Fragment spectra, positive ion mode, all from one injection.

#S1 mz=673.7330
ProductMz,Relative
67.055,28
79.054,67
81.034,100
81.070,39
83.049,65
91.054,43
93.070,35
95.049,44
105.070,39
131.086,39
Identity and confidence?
Low-mass fragments fit 83.049 C5H7O+, 81.034 C5H5O+, 79.054 C6H7+. RT 254 s.

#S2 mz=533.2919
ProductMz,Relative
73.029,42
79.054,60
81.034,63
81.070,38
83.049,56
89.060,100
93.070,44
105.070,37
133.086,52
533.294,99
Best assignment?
Ion formula probably C24H46NaO11+. Another ion of the same compound would help confirm this. RT 257 s.

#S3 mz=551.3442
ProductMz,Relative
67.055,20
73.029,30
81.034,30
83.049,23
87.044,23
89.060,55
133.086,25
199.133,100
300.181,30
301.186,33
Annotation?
Low-mass fragments fit 89.060 C4H9O2+, 81.034 C5H5O+, 73.029 C3H5O2+. Formula candidates: C28H47N4O7+ (100% of fragment height). RT 257 s.

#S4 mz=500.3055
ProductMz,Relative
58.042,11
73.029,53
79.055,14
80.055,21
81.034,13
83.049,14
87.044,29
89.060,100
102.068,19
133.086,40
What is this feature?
Formula candidates: C22H46NO11+ (88% of fragment height). Top candidate: [M+NH4]+ of C22H42O11. If C22H46NO11+: main product ions: 89.060 C4H9O2+, 87.044 C4H7O2+, 73.029 C3H5O2+. RT 258 s.

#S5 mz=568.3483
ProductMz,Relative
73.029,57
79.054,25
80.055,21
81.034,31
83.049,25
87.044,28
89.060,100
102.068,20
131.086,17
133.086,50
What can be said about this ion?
Low-mass fragments fit 89.060 C4H9O2+, 81.034 C5H5O+, 73.029 C3H5O2+. Formula candidates: C30H50NO9+ (92% of fragment height). RT 263 s.

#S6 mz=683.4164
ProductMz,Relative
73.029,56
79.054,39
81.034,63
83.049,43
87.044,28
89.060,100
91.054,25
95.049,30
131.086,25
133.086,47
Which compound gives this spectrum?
Low-mass fragments fit 89.060 C4H9O2+, 81.034 C5H5O+, 73.029 C3H5O2+. Formula candidates: C40H59O9+ (96% of fragment height). RT 268 s.

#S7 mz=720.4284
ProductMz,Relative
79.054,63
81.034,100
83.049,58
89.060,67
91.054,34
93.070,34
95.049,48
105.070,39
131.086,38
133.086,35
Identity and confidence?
Low-mass fragments fit 89.060 C4H9O2+, 81.034 C5H5O+, 79.054 C6H7+. Formula candidates: C32H67NO14P+ (100% of fragment height); C37H63NNaO11+ (100% of fragment height). RT 270 s.

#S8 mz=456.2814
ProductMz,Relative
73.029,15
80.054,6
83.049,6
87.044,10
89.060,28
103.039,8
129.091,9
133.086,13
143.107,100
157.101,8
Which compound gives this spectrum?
Assigned ions: 143.107 C8H15O2+, 89.060 C4H9O2+, 73.029 C3H5O2+. Tentatively CCCCCC(=O)OCCOCCOCCOCCOCCOCCOCC(=O)O or a related isomer (C20H38O10, [M+NH4]+). RT 271 s.
Chance of each structure for C20H38O10 [M+NH4]+: CCCCCC(=O)OCCOCCOCCOCCOCCOCCOCC(=O)O: 0.36; something else: 0.64

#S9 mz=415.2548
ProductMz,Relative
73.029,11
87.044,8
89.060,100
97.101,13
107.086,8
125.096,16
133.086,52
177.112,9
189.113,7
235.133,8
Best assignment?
Fragments: 125.096 C8H13O+, 97.101 C7H13+, 89.060 C4H9O2+. [M+H]+ of C18H38O10; best candidate, uncertain: Nonaethylene glycol, OCCOCCOCCOCCOCCOCCOCCOCCOCCO. RT 276 s.
Chance of each structure for C18H38O10 [M+H]+: Nonaethylene glycol, OCCOCCOCCOCCOCCOCCOCCOCCOCCO: 0.51; something else: 0.49

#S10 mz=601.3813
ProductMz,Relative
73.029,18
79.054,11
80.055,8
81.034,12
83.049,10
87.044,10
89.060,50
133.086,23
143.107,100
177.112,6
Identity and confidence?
Ion C28H57O13+, likely [M+H]+ of C28H56O13; structure open. RT 276 s.
Chance of each structure for C28H56O13 [M+H]+: CCCCCC(=O)OCCOCCOCCOCCOCCOCCOCCOCCOCCOCCOCCO: 0.34; CCC(C)(C)C(=O)OCCOCCOCCOCCOCCOCCOCCOCCOCCOCCOCCO: 0.07; something else: 0.59

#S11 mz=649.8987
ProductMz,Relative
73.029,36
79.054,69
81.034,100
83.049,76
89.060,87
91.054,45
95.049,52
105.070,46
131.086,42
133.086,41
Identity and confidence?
Low-mass fragments fit 89.060 C4H9O2+, 83.049 C5H7O+, 81.034 C5H5O+. RT 277 s.

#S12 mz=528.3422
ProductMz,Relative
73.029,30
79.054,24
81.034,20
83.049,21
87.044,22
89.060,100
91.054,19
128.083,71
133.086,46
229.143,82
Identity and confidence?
Low-mass fragments fit 89.060 C4H9O2+, 79.054 C6H7+, 73.029 C3H5O2+. RT 277 s.

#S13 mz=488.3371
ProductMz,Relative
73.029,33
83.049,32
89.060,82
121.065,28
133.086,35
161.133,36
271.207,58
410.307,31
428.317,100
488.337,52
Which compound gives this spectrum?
Precursor loses C2H4O2 to 428.317. Fragments: 428.317 C27H42NO3+, 271.207 C19H27O+, 161.133 C12H17+, 73.029 C3H5O2+. Ion formula probably C29H46NO5+. RT 279 s.

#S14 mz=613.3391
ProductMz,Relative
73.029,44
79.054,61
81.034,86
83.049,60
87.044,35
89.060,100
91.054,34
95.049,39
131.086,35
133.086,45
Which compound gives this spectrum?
Low-mass fragments fit 89.060 C4H9O2+, 81.034 C5H5O+, 79.054 C6H7+. Formula candidates: C32H53O9S+ (100% of fragment height). RT 280 s.

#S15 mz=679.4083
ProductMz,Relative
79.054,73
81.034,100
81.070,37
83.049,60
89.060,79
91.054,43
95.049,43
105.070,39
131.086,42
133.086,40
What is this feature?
Low-mass fragments fit 89.060 C4H9O2+, 81.034 C5H5O+, 79.054 C6H7+. RT 284 s.

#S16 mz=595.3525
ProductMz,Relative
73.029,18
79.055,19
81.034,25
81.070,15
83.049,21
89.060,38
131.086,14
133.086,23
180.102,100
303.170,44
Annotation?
Low-mass fragments fit 89.060 C4H9O2+, 83.049 C5H7O+, 81.034 C5H5O+. RT 287 s.

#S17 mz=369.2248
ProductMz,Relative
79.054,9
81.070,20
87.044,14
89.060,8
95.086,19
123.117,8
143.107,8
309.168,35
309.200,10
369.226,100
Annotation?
Ion formula probably C18H34NaO6+. The call may need more than this one scan. RT 292 s.
Chance of each structure for C18H34O6 [M+Na]+: Phloionic acid, O=C(O)CCCCCCCC(O)C(O)CCCCCCCC(=O)O: 0.15; something else: 0.85

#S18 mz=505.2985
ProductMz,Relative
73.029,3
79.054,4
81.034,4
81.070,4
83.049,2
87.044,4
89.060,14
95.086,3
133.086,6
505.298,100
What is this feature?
Ion C23H46NaO10+, likely [M+Na]+ of C23H46O10; structure open. Another ion of the same compound would help confirm this. RT 292 s.

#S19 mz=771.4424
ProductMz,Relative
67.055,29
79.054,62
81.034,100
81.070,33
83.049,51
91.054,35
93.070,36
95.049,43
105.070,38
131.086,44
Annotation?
Low-mass fragments fit 83.049 C5H7O+, 81.034 C5H5O+, 79.054 C6H7+. RT 295 s.

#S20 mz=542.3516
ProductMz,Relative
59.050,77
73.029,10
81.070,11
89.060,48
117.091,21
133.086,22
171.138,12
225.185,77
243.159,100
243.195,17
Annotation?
Low-mass fragments fit 117.091 C6H13O2+, 89.060 C4H9O2+, 59.050 C3H7O+. Formula candidates: C29H52NO6S+ (100% of fragment height). RT 295 s.

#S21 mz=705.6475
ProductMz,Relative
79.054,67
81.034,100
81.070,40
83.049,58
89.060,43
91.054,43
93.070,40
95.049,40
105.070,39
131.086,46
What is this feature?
Low-mass fragments fit 83.049 C5H7O+, 81.034 C5H5O+, 79.054 C6H7+. RT 297 s.

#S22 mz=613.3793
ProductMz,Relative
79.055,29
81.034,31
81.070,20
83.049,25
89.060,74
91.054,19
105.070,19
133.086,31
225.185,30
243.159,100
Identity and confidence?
Formula candidates: C29H57O13+ (100% of fragment height). Top candidate: [M+H]+ of C29H56O13. If C29H57O13+: assigned ions: 243.159 C13H23O4+, 225.185 C14H25O2+, 89.060 C4H9O2+, 81.034 C5H5O+. RT 298 s.

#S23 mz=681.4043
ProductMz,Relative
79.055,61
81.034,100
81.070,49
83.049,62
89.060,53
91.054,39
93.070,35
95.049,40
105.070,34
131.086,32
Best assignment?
Formula candidates: C33H61O14+ (100% of fragment height). Top candidate: [M+H]+ of C33H60O14. If C33H61O14+: fragments: 83.049 C5H7O+, 81.034 C5H5O+, 79.055 C6H7+. RT 298 s.

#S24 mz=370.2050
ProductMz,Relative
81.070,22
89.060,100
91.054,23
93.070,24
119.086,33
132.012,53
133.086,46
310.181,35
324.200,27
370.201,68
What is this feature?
Precursor loses CH2O2 to 324.200. Low-mass fragments fit 119.086 C9H11+, 93.070 C7H9+, 89.060 C4H9O2+. Formula candidates: C19H32NO4S+ (86% of fragment height). RT 299 s.

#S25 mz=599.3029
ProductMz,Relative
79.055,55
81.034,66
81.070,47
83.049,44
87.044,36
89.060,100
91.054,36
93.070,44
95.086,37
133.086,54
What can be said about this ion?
Low-mass fragments fit 89.060 C4H9O2+, 81.034 C5H5O+, 79.055 C6H7+. Formula candidates: C28H48NaO12+ (100% of fragment height). RT 302 s.

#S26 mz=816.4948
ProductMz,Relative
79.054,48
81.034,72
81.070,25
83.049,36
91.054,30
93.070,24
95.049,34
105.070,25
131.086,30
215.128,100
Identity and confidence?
Low-mass fragments fit 83.049 C5H7O+, 81.034 C5H5O+, 79.054 C6H7+. RT 305 s.

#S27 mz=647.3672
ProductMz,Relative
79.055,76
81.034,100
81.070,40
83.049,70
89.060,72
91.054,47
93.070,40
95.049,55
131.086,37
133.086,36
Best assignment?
Low-mass fragments fit 89.060 C4H9O2+, 81.034 C5H5O+, 79.055 C6H7+. RT 306 s.

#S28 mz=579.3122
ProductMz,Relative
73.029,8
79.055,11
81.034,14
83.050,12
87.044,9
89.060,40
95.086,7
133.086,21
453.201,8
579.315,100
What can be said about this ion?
Low-mass fragments fit 89.060 C4H9O2+, 83.050 C5H7O+, 81.034 C5H5O+. RT 316 s.

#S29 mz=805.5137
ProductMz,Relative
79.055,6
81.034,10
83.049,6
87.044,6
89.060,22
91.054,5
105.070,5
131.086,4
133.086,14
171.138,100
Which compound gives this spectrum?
Ion formula probably C38H77O17+. Likely class: Fatty Acyls. A better scan would help confirm this. RT 321 s.

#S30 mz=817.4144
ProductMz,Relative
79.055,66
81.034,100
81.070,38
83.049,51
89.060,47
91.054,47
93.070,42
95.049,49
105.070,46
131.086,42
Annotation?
Low-mass fragments fit 83.049 C5H7O+, 81.034 C5H5O+, 79.055 C6H7+. RT 328 s.

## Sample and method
Source: Homo sapiens
MS platform: Q Exactive
Preparation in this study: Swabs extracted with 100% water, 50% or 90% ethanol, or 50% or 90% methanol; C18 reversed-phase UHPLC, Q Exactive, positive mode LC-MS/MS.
Swab type: S1
Material: feces
Method: C18 RP-UHPLC Q Exactive positive
Extract: 50% ethanol
Project: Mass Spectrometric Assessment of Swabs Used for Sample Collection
